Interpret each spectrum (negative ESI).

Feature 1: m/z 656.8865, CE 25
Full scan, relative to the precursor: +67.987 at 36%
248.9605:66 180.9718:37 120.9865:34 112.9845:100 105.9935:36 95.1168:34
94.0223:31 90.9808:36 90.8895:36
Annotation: Reads as inorganic or metal-containing ion. RT = 4.9 min

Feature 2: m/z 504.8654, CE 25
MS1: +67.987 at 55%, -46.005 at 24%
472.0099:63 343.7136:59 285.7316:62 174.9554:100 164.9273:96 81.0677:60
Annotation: Reads as inorganic or metal-containing ion. RT = 4.9 min

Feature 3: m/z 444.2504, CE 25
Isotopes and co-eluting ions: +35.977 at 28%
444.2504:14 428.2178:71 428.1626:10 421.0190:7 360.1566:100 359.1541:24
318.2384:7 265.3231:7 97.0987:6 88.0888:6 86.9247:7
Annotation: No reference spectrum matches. Formula candidates: C24H34N3O5- (score 0.32, explains 44%). RT = 5.3 min

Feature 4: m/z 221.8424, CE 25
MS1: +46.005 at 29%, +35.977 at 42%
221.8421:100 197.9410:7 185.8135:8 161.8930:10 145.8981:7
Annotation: Reads as inorganic or metal-containing ion. RT = 6.0 min

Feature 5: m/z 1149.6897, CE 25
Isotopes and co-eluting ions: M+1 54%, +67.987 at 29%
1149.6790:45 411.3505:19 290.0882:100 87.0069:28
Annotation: Ion C57H101N2O21-, likely [M-H]- of C57H102N2O21; structure open. RT = 5.7 min.
Possible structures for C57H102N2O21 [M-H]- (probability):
  GM3 d20:1/14:1, CCCCC=CCCCCCCCC(=O)NC(COC1OC(CO)C(OC2OC(CO)C(O)C(OC3(C(=O)O)CC(O)C(NC(C)=O)C(C(O)C(O)CO)O3)C2O)C(O)C1O)C(O)C=CCCCCCCCCCCCCCCC (0.24)
  not listed (0.76)

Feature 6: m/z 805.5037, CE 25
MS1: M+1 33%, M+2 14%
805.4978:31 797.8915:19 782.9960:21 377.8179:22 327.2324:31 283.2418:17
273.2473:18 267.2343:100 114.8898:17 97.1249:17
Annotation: Tentative composition C45H74O10P-. RT = 6.0 min

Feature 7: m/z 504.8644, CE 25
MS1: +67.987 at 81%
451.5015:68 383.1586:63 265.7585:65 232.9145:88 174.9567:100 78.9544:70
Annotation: Reads as inorganic or metal-containing ion. RT = 6.1 min

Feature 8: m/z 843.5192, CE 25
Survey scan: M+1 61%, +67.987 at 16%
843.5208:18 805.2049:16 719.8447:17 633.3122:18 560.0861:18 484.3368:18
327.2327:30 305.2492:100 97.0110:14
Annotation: Fragment formulas: 327.2327 C22H31O2-, 305.2492 C20H33O2-. Ion C48H76O10P-, likely [M-H]- of C48H77O10P; structure open. RT = 6.0 min

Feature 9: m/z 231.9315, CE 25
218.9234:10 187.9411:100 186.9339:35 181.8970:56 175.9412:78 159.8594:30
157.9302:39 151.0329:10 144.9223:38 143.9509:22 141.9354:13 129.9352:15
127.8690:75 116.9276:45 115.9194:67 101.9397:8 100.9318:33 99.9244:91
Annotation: Reads as inorganic or metal-containing ion. RT = 5.6 min

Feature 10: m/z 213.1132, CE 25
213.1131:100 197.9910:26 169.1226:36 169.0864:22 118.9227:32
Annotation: Tentative composition C11H17O4-. The spectrum may be mixed. RT = 5.4 min

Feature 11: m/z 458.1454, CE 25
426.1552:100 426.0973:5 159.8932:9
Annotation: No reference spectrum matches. Formula candidates: C23H24NO9- (score 0.67, explains 45%). The first would be C23H25NO9 as [M-H]-. RT = 5.6 min

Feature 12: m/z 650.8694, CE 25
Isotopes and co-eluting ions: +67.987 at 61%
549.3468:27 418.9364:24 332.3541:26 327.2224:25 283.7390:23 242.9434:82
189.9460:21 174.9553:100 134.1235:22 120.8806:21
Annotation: Reads as inorganic or metal-containing ion. RT = 6.2 min

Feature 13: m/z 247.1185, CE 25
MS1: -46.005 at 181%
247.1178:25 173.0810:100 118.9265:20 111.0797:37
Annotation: Tentative composition C11H19O6-. Another ion of the same compound would help confirm this. RT = 5.0 min

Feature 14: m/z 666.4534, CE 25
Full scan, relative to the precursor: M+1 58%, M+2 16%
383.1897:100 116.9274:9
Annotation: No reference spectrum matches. Formula candidates: C44H60NO4- (score 0.46, explains 56%). RT = 5.6 min

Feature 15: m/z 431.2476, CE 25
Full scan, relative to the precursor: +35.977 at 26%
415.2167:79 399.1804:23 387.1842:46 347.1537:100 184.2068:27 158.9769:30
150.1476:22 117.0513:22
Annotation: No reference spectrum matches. Formula candidates: C25H36ClN2O2- (score 0.12, explains 61%). RT = 5.4 min

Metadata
MS platform: Thermo Q Exactive Orbitrap
Run type: pooled QC
Method: negative ion mode
This injection: material: Renal cancer cells (RCC4); chromatography: Reversed phase; ACQUITY UPLC CSH C18 (150 x 2.1mm,1.7um)
Project: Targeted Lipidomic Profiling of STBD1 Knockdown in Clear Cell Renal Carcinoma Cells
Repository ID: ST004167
